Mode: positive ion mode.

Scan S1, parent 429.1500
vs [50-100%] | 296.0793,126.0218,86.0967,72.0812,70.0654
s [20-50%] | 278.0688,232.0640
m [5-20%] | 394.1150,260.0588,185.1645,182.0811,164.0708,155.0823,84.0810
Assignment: Mass differences fit H2O + NH3 to 394.1150. By mass alone: 86.0967 C5H12N+, 84.0810 C5H10N+, 72.0812 C4H10N+, 70.0654 C4H8N+. Possible markers: 86.0967 (leucine or isoleucine immonium), 70.0654 (proline immonium). tR 1.6 min.

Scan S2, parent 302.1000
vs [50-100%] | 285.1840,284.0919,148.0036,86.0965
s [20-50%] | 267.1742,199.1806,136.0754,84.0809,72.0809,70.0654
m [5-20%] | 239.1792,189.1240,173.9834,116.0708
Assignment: By mass alone: 116.0708 C5H10NO2+, 86.0965 C5H12N+, 84.0809 C5H10N+, 72.0809 C4H10N+, 70.0654 C4H8N+. Possible markers: 86.0965 (leucine or isoleucine immonium), 84.0809 (lysine or pipecolate immonium), 70.0654 (proline immonium). tR 1.5 min.

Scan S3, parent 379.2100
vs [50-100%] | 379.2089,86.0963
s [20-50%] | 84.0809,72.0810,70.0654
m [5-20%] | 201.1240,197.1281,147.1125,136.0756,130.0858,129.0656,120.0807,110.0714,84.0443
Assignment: By mass alone: 147.1125 C6H15N2O2+, 129.0656 C5H9N2O2+, 120.0807 C8H10N+, 86.0963 C5H12N+, 84.0809 C5H10N+, 84.0443 C4H6NO+, 72.0810 C4H10N+, 70.0654 C4H8N+. Possible markers: 86.0963 (leucine or isoleucine immonium), 84.0809 (lysine or pipecolate immonium), 84.0443 (glutamate or glutamine fragment). tR 1.6 min.

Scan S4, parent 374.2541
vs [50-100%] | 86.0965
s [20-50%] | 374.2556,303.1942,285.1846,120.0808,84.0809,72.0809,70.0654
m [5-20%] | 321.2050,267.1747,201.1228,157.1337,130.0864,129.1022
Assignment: By mass alone: 120.0808 C8H10N+, 86.0965 C5H12N+, 84.0809 C5H10N+, 72.0809 C4H10N+, 70.0654 C4H8N+. Possible markers: 120.0808 (phenylalanine immonium), 86.0965 (leucine or isoleucine immonium), 84.0809 (lysine or pipecolate immonium). tR 1.9 min.

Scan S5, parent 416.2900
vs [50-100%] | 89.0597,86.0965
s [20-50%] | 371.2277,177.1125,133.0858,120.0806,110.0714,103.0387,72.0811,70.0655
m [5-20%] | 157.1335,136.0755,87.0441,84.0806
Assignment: By mass alone: 120.0806 C8H10N+, 103.0387 C4H7O3+, 89.0597 C4H9O2+, 87.0441 C4H7O2+, 86.0965 C5H12N+, 84.0806 C5H10N+, 72.0811 C4H10N+, 70.0655 C4H8N+. Possible markers: 120.0806 (phenylalanine immonium), 89.0597 (polyethylene glycol unit), 86.0965 (leucine or isoleucine immonium). tR 2.0 min.

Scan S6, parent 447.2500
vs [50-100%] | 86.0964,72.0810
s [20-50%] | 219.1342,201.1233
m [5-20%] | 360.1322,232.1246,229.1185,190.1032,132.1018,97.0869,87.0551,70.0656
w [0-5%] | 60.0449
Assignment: Ranked ion formulas (unconfirmed): C24H35N2O6+, score 0.17. By mass alone: 87.0551 C3H7N2O+, 86.0964 C5H12N+, 72.0810 C4H10N+, 70.0656 C4H8N+. Possible markers: 86.0964 (leucine or isoleucine immonium). tR 1.7 min.

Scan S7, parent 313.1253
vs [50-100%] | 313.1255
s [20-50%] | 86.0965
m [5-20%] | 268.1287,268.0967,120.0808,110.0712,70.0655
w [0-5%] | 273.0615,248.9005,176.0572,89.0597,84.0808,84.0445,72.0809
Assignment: By mass alone: 120.0808 C8H10N+, 89.0597 C4H9O2+, 86.0965 C5H12N+, 84.0808 C5H10N+, 84.0445 C4H6NO+, 72.0809 C4H10N+, 70.0655 C4H8N+. Possible markers: 120.0808 (phenylalanine immonium), 86.0965 (leucine or isoleucine immonium), 84.0808 (lysine or pipecolate immonium). tR 1.9 min.

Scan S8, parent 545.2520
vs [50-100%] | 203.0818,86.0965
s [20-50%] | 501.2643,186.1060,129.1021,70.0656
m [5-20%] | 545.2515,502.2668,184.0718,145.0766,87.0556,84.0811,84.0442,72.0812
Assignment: Mass differences fit CO2 to 501.2643. By mass alone: 87.0556 C3H7N2O+, 86.0965 C5H12N+, 84.0811 C5H10N+, 84.0442 C4H6NO+, 72.0812 C4H10N+, 70.0656 C4H8N+. Possible markers: 70.0656 (proline immonium). tR 2.0 min.

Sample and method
Source: Mus musculus
Acquired on: Q Exactive
Preparation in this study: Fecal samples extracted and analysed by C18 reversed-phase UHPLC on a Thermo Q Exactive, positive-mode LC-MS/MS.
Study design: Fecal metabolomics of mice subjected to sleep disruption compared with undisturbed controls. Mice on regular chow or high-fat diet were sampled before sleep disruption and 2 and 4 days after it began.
Run details: time: before sleep disruption; medium: high-fat diet; strain: C57BL/6N; latitude and longitude as deposited: 42.06 N, 87.67 W; method: C18 RP UHPLC, Q Exactive, positive mode; treatment: control (no sleep disruption); material: feces
Study: ONR MouseStudy
